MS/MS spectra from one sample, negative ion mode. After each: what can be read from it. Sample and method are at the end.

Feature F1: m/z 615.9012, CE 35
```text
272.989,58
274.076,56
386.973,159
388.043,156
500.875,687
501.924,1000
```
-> Reads as inorganic or metal-containing ion. Confidence 0.65. It comes off at 10.0 min.

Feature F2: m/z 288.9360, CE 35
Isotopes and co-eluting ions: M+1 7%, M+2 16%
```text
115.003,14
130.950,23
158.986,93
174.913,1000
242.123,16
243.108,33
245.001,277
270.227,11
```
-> Reads as inorganic or metal-containing ion. A better scan would help confirm this. Confidence 0.78. It comes off at 10.4 min.

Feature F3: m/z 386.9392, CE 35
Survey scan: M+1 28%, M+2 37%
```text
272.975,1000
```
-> Reads as inorganic or metal-containing ion. A better scan would help confirm this. Confidence 0.78. It comes off at 10.1 min.

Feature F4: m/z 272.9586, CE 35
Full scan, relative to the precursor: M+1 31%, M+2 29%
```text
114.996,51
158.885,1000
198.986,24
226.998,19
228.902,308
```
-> Reads as inorganic or metal-containing ion. A better scan would help confirm this. Confidence 0.78. It comes off at 10.5 min.

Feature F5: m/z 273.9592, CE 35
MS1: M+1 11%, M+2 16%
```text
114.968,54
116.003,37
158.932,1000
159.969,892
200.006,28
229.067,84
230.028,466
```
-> Reads as inorganic or metal-containing ion. Confidence 0.80. It comes off at 10.2 min.

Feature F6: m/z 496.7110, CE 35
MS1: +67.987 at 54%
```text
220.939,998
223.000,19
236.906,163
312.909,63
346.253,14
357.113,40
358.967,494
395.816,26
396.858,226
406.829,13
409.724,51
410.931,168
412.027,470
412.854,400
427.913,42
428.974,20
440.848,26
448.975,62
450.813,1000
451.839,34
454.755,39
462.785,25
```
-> Reads as inorganic or metal-containing ion. Confidence 0.65. It comes off at 10.7 min.

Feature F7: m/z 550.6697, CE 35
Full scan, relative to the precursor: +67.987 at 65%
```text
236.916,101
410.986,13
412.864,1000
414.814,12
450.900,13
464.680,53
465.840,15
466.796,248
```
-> Reads as inorganic or metal-containing ion. Confidence 0.65. It comes off at 10.7 min.

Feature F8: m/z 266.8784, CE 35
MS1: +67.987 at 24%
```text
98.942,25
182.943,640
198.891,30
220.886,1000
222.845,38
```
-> Reads as inorganic or metal-containing ion. Confidence 0.65. It comes off at 10.6 min.

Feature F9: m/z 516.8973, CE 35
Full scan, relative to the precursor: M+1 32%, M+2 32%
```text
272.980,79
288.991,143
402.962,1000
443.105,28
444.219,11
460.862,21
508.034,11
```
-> Reads as inorganic or metal-containing ion. Confidence 0.65. It comes off at 10.0 min.

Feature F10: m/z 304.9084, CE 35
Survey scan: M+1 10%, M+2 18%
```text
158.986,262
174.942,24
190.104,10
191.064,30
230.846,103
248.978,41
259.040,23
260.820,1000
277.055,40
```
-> Reads as inorganic or metal-containing ion. Confidence 0.65. It comes off at 10.4 min.

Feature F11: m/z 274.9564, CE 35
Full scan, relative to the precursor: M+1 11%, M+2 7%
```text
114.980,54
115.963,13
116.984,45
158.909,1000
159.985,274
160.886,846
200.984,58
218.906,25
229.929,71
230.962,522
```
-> Reads as inorganic or metal-containing ion. Confidence 0.65. It comes off at 10.2 min.

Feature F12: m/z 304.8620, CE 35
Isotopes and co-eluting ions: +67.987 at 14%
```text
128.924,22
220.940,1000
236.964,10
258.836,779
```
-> Reads as inorganic or metal-containing ion. Confidence 0.65. It comes off at 10.6 min.

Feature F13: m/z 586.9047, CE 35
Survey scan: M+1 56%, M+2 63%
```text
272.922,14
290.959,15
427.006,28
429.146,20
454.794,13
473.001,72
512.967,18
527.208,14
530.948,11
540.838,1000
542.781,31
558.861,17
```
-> Reads as inorganic or metal-containing ion. Confidence 0.65. It comes off at 10.2 min.

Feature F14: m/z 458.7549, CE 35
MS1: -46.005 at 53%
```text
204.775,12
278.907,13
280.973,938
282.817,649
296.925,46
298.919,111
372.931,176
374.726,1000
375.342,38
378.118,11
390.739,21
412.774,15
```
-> Reads as inorganic or metal-containing ion. Confidence 0.65. It comes off at 10.7 min.

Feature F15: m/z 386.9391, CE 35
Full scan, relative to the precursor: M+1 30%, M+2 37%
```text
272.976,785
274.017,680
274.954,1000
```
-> Reads as inorganic or metal-containing ion. A better scan would help confirm this. Confidence 0.78. It comes off at 10.2 min.

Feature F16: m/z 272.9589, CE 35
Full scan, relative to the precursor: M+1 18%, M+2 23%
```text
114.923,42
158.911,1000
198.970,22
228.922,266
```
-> Reads as inorganic or metal-containing ion. Confidence 0.65. It comes off at 10.1 min.

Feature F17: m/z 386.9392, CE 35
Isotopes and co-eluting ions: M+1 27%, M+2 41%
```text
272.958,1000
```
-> Reads as inorganic or metal-containing ion. A better scan would help confirm this. Confidence 0.78. It comes off at 10.1 min.

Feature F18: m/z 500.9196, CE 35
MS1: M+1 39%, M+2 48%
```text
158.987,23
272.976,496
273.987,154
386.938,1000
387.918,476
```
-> Reads as inorganic or metal-containing ion. A better scan would help confirm this. Confidence 0.78. It comes off at 10.1 min.

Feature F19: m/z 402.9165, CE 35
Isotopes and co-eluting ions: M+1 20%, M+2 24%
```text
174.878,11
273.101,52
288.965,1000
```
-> Reads as inorganic or metal-containing ion. A better scan would help confirm this. Confidence 0.78. It comes off at 10.2 min.

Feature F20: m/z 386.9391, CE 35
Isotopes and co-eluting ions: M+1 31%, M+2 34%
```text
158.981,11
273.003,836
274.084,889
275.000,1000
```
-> Reads as inorganic or metal-containing ion. A better scan would help confirm this. Confidence 0.78. It comes off at 10.2 min.

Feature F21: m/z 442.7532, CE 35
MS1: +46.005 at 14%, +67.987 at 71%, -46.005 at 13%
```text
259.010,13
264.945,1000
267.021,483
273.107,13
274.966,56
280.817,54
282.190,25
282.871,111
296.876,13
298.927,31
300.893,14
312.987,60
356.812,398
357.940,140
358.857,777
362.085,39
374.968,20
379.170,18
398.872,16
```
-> Reads as inorganic or metal-containing ion. Confidence 0.65. It comes off at 10.7 min.

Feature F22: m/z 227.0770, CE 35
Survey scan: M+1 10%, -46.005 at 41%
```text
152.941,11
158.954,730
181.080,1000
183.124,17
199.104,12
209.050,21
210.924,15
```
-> Ion formula C7H15O8-; adduct and structure open. This ion alone may not settle the call. Some main peaks are unassigned, so the spectrum may be mixed. It comes off at 10.5 min.

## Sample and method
Listed for the study as a whole: Petroselinum crispum, blank sample
Acquired on: LTQ-FT (Thermo Fisher Scientific)
Run details: tissue: root; organism: Petroselinum crispum; cultivar: Paramount; treatment: cultivation shelf grown, 34S labeled
Title: LC-MS analysis of parsley
